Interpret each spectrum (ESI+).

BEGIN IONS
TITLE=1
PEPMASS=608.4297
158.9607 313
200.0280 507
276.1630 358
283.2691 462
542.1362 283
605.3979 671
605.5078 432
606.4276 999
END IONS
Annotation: Tentative composition C31H63NO8P+. This scan alone may not settle the call. RT 478 s.

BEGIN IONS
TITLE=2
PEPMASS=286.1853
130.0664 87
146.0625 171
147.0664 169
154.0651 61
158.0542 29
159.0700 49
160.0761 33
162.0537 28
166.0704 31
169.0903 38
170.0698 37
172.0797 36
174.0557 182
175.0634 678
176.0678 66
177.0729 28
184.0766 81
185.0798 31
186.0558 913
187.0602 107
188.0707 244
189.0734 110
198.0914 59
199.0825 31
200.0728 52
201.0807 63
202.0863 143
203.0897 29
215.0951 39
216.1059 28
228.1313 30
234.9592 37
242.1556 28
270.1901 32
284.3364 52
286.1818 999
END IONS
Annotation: Likely calcium adduct ion: CaC15H29NNa+. Estimated probability 0.79. RT 480 s.

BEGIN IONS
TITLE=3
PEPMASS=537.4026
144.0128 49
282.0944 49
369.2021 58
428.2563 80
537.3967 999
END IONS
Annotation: Tentative composition C27H58N2O6P+. RT 507 s.

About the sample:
Organism or sample type: Pseudomonas aeruginosa
Mass spectrometer: microTOF LC
Study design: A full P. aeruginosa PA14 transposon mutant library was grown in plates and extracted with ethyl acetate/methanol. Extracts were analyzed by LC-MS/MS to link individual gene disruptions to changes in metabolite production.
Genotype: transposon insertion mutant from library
Strain: PA14
Extract: ethyl acetate/methanol
Data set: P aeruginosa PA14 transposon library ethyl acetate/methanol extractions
